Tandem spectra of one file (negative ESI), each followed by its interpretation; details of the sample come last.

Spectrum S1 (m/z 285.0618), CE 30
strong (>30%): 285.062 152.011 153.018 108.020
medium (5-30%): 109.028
Tentatively O=C(O)c1cc(OC2OCC(O)C(O)C2O)ccc1O or a related isomer (C12H14O8, [M-H]-). Retention 400 s.
Candidates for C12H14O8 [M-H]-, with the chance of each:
41% O=C(O)c1cc(OC2OCC(O)C(O)C2O)ccc1O
4% 2,3-dihydroxybenzoic acid, O=C(O)c1cccc(OC2OCC(O)C(O)C2O)c1O
55% something else
Fragment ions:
109.028 C6H5O2- (C6H8O6 lost)
153.018 C7H5O4- (C5H8O4 lost)
285.062 precursor

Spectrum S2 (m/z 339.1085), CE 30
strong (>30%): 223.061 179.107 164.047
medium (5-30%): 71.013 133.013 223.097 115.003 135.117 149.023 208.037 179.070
C16H19O8-; most likely C16H20O8 as [M-H]-. No structure assigned. Retention 400 s.
Fragment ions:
71.013 C3H3O2-
115.003 C4H3O4-
133.013 C4H5O5-
135.117 C10H15-
149.023 C8H5O3- (C8H14O5 lost)
179.070 C10H11O3- (C6H8O5 lost)
179.107 C11H15O2- (C5H4O6 lost)
223.061 C11H11O5- (C5H8O3 lost)
223.097 C12H15O4- (C4H4O4 lost)

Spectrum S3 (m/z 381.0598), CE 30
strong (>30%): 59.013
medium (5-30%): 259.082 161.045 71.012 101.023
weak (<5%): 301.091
Low-mass fragments fit 71.012 C3H3O2-, 59.013 C2H3O2-. Tentative formulas, best first: C14H18ClO10- (score 0.43, explains 94%); C15H14ClN4O6- (score 0.15, explains 97%). Retention 400 s.

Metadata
Sample origin: Arabidopsis thaliana
MS platform: Thermo Q Exactive HF hybrid Orbitrap
Method: HILIC amide, negative mode
Material: plant tissue
Title: Arabidopsis Nit1 knockout metabolomics
